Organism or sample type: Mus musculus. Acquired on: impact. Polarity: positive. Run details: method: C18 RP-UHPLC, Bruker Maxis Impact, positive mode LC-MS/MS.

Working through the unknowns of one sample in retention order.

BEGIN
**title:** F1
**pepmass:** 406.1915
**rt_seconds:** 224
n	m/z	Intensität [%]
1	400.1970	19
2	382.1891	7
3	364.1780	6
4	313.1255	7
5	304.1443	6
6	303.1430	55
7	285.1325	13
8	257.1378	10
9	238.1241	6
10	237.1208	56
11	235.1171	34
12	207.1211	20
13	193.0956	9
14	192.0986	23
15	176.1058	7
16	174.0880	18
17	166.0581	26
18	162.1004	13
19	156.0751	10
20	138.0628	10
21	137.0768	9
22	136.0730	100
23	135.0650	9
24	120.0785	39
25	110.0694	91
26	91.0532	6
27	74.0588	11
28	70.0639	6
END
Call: Small ions: 91.0532 C7H7+, 74.0588 C3H8NO+, 70.0639 C4H8N+.

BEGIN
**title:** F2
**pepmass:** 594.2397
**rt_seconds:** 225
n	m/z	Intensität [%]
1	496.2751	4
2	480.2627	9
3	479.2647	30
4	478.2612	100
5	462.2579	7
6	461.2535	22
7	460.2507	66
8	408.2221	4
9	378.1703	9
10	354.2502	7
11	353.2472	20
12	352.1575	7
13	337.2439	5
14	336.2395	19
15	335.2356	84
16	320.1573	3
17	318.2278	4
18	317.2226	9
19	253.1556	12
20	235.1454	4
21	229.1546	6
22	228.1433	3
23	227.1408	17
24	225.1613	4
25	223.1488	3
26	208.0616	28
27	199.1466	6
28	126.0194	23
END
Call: C26H44NO10S2+; most likely C26H43NO10S2 as [M+H]+. No structure assigned.
Assigned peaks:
- 317.2226 C24H29+
- 253.1556 C18H21O+
- 229.1546 C16H21O+
- 227.1408 C16H19O+
- 225.1613 C17H21+
- 208.0616 C7H14NO4S+
- 199.1466 C15H19+
- 126.0194 C2H8NO3S+
Ranked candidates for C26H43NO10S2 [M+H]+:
- CC(CCC(=O)NCCS(=O)(=O)O)C1CCC2C3C(=O)CC4CC(OS(=O)(=O)O)CCC4(C)C3CC(O)C12C (in silico) 4%
- CC(CCC(=O)NCCS(=O)(=O)O)C1CCC2C3C(OS(=O)(=O)O)CC4CC(=O)CCC4(C)C3CC(O)C12C (in silico) 3%
- CC(CCC(=O)NCCS(=O)(=O)O)C1CCC2C3C(O)CC4CC(=O)CCC4(C)C3CC(OS(=O)(=O)O)C12C (in silico) 3%
- other 90%

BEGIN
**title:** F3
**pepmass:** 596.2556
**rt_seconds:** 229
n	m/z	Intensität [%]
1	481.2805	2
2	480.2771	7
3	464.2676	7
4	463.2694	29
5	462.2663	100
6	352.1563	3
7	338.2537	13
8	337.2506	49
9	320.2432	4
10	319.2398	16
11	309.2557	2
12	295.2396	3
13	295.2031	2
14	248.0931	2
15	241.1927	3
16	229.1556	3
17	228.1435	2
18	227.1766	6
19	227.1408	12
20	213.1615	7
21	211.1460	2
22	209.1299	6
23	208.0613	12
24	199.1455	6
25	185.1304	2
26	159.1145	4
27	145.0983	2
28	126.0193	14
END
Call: Tentatively 3-Sulfocholyltaurine, CC(CCC(=O)NCCS(=O)(=O)O)C1CCC2C3C(O)CC4CC(OS(=O)(=O)O)CCC4(C)C3CC(O)C12C or a related isomer (C26H45NO10S2, [M+H]+). Likely class: Steroids and steroid derivatives.
Assigned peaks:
- 227.1766 C17H23+
- 227.1408 C16H19O+
- 213.1615 C16H21+
- 209.1299 C16H17+
- 208.0613 C7H14NO4S+
- 199.1455 C15H19+
- 126.0193 C2H8NO3S+
Ranked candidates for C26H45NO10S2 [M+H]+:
- 3-Sulfocholyltaurine, CC(CCC(=O)NCCS(=O)(=O)O)C1CCC2C3C(O)CC4CC(OS(=O)(=O)O)CCC4(C)C3CC(O)C12C 40%
- CC(CCC(=O)NCCS(=O)(=O)O)C1CCC2C3C(OS(=O)(=O)O)CC4CC(O)CCC4(C)C3CC(O)C12C 13%
- CC(CCC(=O)NCCS(=O)(=O)O)C1CCC2C3C(OS(=O)(=O)O)C(O)C4CC(O)CCC4(C)C3CCC12C 6%
- other 41%

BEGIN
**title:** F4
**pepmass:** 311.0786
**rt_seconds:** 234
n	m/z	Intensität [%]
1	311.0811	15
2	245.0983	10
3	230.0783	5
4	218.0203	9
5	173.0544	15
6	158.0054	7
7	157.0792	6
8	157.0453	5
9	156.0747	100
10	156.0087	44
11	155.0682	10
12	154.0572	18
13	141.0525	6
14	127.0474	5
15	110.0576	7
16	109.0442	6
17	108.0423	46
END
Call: [M+H]+ of C12H14N4O4S, probably Sulfadimethoxine, COc1cc(NS(=O)(=O)c2ccc(N)cc2)nc(OC)n1. Likely class: Benzene and substituted derivatives.
Assigned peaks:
- 218.0203 C6H8N3O4S+ loss of C6H7N
- 173.0544 C6H9N2O4+
- 156.0747 C6H10N3O2+
- 156.0087 C6H6NO2S+
- 155.0682 C8H11O3+
- 141.0525 C7H9O3+
- 108.0423 C6H6NO+
Ranked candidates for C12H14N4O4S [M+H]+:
- Sulfadimethoxine, COc1cc(NS(=O)(=O)c2ccc(N)cc2)nc(OC)n1 78%
- sulphamoprine, COc1cc(OC)nc(NS(=O)(=O)c2ccc(N)cc2)n1 9%
- Sulfadoxine, COc1ncnc(NS(=O)(=O)c2ccc(N)cc2)c1OC 5%
- other 8%

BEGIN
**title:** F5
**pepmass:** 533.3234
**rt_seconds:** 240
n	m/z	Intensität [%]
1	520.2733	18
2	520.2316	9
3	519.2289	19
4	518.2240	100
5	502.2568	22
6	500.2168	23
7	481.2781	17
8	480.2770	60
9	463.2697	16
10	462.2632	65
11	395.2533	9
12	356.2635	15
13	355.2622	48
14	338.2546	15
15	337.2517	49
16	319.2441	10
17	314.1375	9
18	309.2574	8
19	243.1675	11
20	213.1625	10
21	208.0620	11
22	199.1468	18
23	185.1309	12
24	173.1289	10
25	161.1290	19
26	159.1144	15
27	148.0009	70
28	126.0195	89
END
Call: Composition C26H49N2O7S+; not identified further. Likely class: Steroids and steroid derivatives.
Assigned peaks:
- 462.2632 C26H40NO4S+ loss of H9NO3
- 395.2533 C18H39N2O5S+
- 355.2622 C21H39O2S+
- 337.2517 C21H37OS+
- 314.1375 C15H24NO4S+
- 309.2574 C20H37S+
- 243.1675 C12H23N2O3+
- 213.1625 C16H21+
- 208.0620 C7H14NO4S+
- 199.1468 C15H19+
- 185.1309 C14H17+
- 159.1144 C12H15+

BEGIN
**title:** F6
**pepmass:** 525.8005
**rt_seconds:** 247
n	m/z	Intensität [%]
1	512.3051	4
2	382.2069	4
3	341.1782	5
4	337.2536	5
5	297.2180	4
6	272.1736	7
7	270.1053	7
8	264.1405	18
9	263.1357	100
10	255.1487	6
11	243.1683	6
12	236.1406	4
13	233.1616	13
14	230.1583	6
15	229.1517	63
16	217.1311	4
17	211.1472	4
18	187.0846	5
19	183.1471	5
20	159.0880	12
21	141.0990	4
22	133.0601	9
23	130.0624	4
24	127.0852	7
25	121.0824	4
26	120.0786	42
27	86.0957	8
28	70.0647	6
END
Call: Small ions: 86.0957 C5H12N+, 70.0647 C4H8N+.

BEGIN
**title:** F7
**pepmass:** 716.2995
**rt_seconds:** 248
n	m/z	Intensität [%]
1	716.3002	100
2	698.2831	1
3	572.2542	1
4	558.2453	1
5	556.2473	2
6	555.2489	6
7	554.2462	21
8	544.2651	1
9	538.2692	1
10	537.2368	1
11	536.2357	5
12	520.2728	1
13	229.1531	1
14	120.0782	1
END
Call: Losses from the precursor: C6H10O5 to 554.2462, C6H12O6 to 536.2357.

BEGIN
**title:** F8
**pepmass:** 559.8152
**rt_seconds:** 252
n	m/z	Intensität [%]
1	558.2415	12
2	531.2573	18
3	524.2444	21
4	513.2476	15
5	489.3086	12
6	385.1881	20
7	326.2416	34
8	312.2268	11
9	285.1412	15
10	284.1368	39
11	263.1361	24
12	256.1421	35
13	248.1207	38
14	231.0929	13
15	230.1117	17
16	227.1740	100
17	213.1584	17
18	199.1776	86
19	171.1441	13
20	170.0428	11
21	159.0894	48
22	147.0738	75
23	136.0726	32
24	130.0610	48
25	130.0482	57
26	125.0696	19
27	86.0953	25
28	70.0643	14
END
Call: Small ions: 159.0894 C10H11N2+, 147.0738 C5H11N2O3+, 130.0482 C5H8NO3+, 86.0953 C5H12N+, 70.0643 C4H8N+.

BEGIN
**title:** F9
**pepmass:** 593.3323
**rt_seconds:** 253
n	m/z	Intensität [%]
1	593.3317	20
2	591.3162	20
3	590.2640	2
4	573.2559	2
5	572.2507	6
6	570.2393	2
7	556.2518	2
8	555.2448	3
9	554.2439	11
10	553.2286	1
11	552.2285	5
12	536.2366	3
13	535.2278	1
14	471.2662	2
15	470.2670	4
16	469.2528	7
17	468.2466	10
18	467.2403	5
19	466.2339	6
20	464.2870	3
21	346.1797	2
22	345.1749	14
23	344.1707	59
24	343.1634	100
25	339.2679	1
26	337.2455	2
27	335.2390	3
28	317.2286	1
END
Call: C33H45N4O6+; most likely C33H44N4O6 as [M+H]+. No structure assigned.
Assigned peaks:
- 593.3317 precursor
- 470.2670 C31H36NO3+
- 469.2528 C28H37O6+
- 466.2339 C31H32NO3+
- 344.1707 C22H22N3O+
Ranked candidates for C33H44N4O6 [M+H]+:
- CCC1=C(C)C(=O)NC1CC1=NC(=Cc2[nH]c(CC3NC(=O)C(CC)C3C)c(C)c2CCC(=O)O)C(CCC(=O)O)=C1C (in silico) 12%
- CCC=C(C)C(Cc1[nH]c(C=C2N=C(CC3NC(=O)C(C)=C3CC)C(C)=C2CCC(=O)O)c(CCC(=O)O)c1C)NC=O 4%
- other 84%

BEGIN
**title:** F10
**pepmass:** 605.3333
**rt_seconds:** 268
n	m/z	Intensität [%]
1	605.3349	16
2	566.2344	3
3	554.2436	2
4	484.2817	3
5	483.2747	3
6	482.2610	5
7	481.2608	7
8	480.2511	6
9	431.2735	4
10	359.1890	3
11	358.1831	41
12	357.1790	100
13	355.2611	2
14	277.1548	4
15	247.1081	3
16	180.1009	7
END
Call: C34H45N4O6+; most likely C34H44N4O6 as [M+H]+. No structure assigned. Likely class: Tetrapyrroles and derivatives. This scan alone may not settle the call.
Assigned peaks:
- 481.2608 C28H37N2O5+
- 480.2511 C32H34NO3+
- 180.1009 C10H14NO2+
Ranked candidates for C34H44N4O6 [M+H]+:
- C=CC1=C(C)C(Cc2[nH]c(CC3N=C(CC4NC(=O)C(C)C4=CC)C(C)=C3CCC(=O)O)c(CCC(=O)OC)c2C)NC1=O 10%
- other 90%

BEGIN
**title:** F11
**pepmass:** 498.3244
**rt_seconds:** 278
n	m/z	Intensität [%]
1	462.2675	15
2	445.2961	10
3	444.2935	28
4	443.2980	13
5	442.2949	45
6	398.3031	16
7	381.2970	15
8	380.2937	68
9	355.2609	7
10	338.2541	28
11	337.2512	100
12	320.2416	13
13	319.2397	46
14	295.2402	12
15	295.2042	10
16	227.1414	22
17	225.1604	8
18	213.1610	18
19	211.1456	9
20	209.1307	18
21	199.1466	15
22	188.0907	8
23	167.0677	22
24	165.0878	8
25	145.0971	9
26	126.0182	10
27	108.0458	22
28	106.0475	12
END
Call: [M+H]+ of C27H47NO5S, probably CC(CCC(=O)NCCS(C)=O)C1CCC2C3C(O)CC4CC(O)CCC4(C)C3CC(O)C12C. Likely class: Steroids and steroid derivatives.
Assigned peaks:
- 442.2949 C24H44NO4S+ loss of C3H4O
- 380.2937 C23H42NOS+
- 295.2402 C19H35S+
- 295.2042 C18H31OS+
- 227.1414 C16H19O+
- 225.1604 C17H21+
- 213.1610 C16H21+
- 211.1456 C16H19+
- 209.1307 C16H17+
- 199.1466 C15H19+
- 188.0907 C8H14NO4+
- 167.0677 C9H11O3+
- 165.0878 C10H13O2+
- 126.0182 C5H4NO3+
- 108.0458 C3H10NOS+
- 106.0475 C3H8NO3+
Ranked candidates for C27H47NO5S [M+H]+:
- CC(CCC(=O)NCCS(C)=O)C1CCC2C3C(O)CC4CC(O)CCC4(C)C3CC(O)C12C 74%
- other 26%

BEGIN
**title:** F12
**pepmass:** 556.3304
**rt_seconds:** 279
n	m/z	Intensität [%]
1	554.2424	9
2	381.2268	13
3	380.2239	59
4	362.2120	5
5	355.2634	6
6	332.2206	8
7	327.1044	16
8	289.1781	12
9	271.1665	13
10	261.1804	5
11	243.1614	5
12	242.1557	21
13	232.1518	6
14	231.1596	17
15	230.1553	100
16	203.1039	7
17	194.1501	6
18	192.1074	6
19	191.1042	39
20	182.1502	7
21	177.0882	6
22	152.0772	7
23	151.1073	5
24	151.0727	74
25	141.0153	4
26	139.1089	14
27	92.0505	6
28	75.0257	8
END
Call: C29H50NO7S+; most likely C29H49NO7S as [M+H]+. No structure assigned. Likely class: Steroids and steroid derivatives. This scan alone may not settle the call.
Assigned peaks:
- 380.2239 C21H34NO3S+
- 355.2634 C21H39O2S+
- 271.1665 C18H23O2+
- 261.1804 C17H25O2+
- 242.1557 C13H24NOS+
- 232.1518 C11H22NO4+
- 230.1553 C12H24NOS+
- 203.1039 C13H15O2+
- 194.1501 C12H20NO+
- 191.1042 C12H15O2+
- 177.0882 C11H13O2+
- 151.0727 C9H11O2+
- 139.1089 C9H15O+
- 92.0505 C3H10NS+
- 75.0257 C3H7S+

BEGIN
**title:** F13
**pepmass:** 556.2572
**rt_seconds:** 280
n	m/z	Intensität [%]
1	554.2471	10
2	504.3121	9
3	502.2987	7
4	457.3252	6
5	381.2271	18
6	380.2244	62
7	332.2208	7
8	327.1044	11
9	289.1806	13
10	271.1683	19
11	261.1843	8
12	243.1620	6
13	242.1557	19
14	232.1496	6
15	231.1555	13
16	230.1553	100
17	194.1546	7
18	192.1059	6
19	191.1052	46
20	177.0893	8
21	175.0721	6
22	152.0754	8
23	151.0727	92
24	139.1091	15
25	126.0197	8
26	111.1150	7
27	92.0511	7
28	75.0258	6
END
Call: C27H42NO9S+; most likely C27H41NO9S as [M+H]+. No structure assigned.
Assigned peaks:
- 380.2244 C17H34NO8+
- 289.1806 C15H29O3S+
- 261.1843 C14H29O2S+
- 242.1557 C13H24NOS+
- 231.1555 C12H23O4+
- 230.1553 C12H24NOS+
- 191.1052 C12H15O2+
- 177.0893 C11H13O2+
- 175.0721 C11H11O2+
- 151.0727 C9H11O2+
- 139.1091 C9H15O+
- 126.0197 C2H8NO3S+
- 111.1150 C8H15+
- 92.0511 C3H10NS+
- 75.0258 C3H7S+
Ranked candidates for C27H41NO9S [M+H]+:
- CSCCNC(=O)C(C)CCCC1(C)CCc2cc(OC3OC(C(=O)O)C(O)C(O)C3O)c(C)c(C)c2O1 (in silico) 17%
- other 83%

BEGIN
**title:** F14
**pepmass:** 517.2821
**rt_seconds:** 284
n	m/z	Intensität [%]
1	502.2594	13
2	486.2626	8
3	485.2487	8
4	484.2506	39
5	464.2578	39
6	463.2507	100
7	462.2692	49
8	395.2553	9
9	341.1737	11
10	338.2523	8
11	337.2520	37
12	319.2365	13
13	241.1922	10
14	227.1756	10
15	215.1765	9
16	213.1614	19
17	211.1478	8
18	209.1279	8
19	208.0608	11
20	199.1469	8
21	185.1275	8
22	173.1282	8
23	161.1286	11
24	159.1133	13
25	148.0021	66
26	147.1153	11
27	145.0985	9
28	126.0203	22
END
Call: Small ions: 147.1153 C11H15+.

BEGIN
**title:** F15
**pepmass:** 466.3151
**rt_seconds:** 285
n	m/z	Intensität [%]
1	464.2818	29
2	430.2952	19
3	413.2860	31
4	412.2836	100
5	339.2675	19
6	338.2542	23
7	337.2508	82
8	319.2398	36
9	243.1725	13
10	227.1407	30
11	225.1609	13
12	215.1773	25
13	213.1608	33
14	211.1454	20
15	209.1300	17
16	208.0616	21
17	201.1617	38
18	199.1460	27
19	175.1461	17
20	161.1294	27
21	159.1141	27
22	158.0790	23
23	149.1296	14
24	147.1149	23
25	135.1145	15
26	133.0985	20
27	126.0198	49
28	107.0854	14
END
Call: Composition C26H44NO6+; not identified further. Likely class: Steroids and steroid derivatives.
Assigned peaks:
- 337.2508 C24H33O+
- 319.2398 C24H31+
- 243.1725 C17H23O+
- 227.1407 C16H19O+
- 225.1609 C17H21+
- 215.1773 C16H23+
- 213.1608 C16H21+
- 211.1454 C16H19+
- 209.1300 C16H17+
- 201.1617 C15H21+
- 199.1460 C15H19+
- 175.1461 C13H19+
- 161.1294 C12H17+
- 159.1141 C12H15+
- 158.0790 C7H12NO3+
- 149.1296 C11H17+
- 147.1149 C11H15+
- 135.1145 C10H15+
- 133.0985 C10H13+
- 107.0854 C8H11+

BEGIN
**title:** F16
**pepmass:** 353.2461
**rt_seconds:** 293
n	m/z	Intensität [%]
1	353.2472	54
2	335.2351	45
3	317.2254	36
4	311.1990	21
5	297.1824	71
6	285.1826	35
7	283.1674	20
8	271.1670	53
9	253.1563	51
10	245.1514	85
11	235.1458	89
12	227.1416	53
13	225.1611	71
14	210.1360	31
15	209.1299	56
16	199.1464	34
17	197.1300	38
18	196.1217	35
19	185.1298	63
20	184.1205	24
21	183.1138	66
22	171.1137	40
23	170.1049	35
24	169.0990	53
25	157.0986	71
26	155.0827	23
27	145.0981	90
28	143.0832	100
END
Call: Losses from the precursor: C4H8 to 297.1824, C5H8 to 285.1826. Small ions: 169.0990 C13H13+.

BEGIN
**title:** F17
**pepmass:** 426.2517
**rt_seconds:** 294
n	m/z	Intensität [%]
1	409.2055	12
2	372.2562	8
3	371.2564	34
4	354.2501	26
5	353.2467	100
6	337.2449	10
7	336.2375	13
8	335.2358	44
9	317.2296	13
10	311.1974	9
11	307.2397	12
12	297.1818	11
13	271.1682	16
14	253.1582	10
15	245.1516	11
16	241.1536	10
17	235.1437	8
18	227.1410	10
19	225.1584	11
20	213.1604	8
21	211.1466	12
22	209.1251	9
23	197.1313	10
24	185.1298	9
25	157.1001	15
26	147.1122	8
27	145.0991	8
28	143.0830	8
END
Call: Small ions: 157.1001 C12H13+, 145.0991 C11H13+.

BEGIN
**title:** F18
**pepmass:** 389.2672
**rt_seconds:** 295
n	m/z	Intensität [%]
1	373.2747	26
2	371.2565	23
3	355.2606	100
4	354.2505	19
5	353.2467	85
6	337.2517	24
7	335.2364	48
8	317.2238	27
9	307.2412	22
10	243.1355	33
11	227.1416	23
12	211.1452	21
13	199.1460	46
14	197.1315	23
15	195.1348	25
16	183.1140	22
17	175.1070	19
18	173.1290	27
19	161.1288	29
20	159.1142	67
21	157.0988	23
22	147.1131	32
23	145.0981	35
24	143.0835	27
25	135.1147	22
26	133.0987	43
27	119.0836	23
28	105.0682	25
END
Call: Composition C24H37O4+; not identified further. Likely class: Steroids and steroid derivatives.
Assigned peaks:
- 371.2565 C24H35O3+ loss of H2O
- 317.2238 C24H29+ loss of H8O4
- 243.1355 C16H19O2+
- 227.1416 C16H19O+
- 211.1452 C16H19+
- 199.1460 C15H19+
- 197.1315 C15H17+
- 195.1348 C12H19O2+
- 183.1140 C14H15+
- 159.1142 C12H15+
- 157.0988 C12H13+
- 143.0835 C11H11+
- 135.1147 C10H15+
- 133.0987 C10H13+
- 119.0836 C9H11+
- 105.0682 C8H9+

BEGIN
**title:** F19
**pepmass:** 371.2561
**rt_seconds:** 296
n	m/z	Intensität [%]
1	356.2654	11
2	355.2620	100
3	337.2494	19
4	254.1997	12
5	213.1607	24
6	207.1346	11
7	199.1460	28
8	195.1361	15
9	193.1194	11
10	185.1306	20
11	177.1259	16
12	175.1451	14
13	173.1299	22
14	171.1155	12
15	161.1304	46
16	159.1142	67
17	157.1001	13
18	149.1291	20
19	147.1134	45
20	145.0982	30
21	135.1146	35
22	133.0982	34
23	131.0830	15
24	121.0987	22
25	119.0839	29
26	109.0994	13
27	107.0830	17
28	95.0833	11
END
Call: Composition C24H35O3+; not identified further. Likely class: Steroids and steroid derivatives. May be an in-source fragment.
Assigned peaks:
- 213.1607 C16H21+
- 207.1346 C13H19O2+
- 199.1460 C15H19+
- 195.1361 C12H19O2+
- 193.1194 C12H17O2+
- 185.1306 C14H17+
- 177.1259 C12H17O+
- 175.1451 C13H19+
- 173.1299 C13H17+
- 171.1155 C13H15+
- 161.1304 C12H17+
- 159.1142 C12H15+
- 157.1001 C12H13+
- 145.0982 C11H13+
- 135.1146 C10H15+
- 131.0830 C10H11+
- 121.0987 C9H13+
- 119.0839 C9H11+
- 109.0994 C8H13+
- 107.0830 C8H11+
- 95.0833 C7H11+
